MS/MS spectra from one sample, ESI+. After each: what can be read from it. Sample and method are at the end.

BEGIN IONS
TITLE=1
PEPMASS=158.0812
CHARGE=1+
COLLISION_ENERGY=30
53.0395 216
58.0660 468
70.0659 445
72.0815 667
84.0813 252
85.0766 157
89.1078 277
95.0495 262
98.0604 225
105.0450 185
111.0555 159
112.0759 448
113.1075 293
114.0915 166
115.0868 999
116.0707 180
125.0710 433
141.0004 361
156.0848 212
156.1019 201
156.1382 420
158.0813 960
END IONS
Likely formula C7H11NO3 ([M+H]+, ion C7H12NO3+). The spectrum may be mixed. tR 166 s.

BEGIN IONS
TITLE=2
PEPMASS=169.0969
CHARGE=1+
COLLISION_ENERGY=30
70.0658 275 C4H8N+ loss of C4H5NO2
71.0692 12
72.0450 12 C3H6NO+ loss of C5H7NO
81.0453 20 C4H5N2+ loss of C4H8O2
98.0604 52 C5H8NO+ loss of C3H5NO
109.0399 18 C5H5N2O+ loss of C3H8O
120.0808 20
121.0841 23
122.0714 39
123.0791 49
124.1120 26
126.0914 11
139.0977 29
139.1229 10
141.1020 39 C7H13N2O+ loss of CO
141.1385 56
151.0865 38 C8H11N2O+ loss of H2O
152.0704 36 C8H10NO2+ loss of NH3
167.0927 66
167.1179 18
167.1541 55
169.0969 999 C8H13N2O2+ precursor
END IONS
Likely formula C8H12N2O2 ([M+H]+, ion C8H13N2O2+). Likely class: Carboxylic acids and derivatives. Estimated probability 0.81. tR 167 s.
Chance of each structure for C8H12N2O2 [M+H]+: Cyclo(-Ala-Pro), CC1N=C(O)C2CCCN2C1=O (0.47); other (0.53)

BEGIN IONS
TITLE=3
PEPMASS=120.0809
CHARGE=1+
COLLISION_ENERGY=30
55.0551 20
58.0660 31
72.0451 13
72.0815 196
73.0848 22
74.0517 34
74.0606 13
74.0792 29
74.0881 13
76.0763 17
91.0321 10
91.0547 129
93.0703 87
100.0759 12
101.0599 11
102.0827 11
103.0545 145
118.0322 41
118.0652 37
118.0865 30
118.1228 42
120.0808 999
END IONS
Composition C8H10N+; not identified further. tR 168 s.

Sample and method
Organism or sample type: Mus musculus gut microbiota
Mass spectrometer: Thermo Q Exactive Orbitrap
Sample metadata: treatment: 13C-inulin; material: culture medium of fecal microbiota; time: 24 h; method: HILIC positive mode; dose: 4 g/L; matrix: Media
Study: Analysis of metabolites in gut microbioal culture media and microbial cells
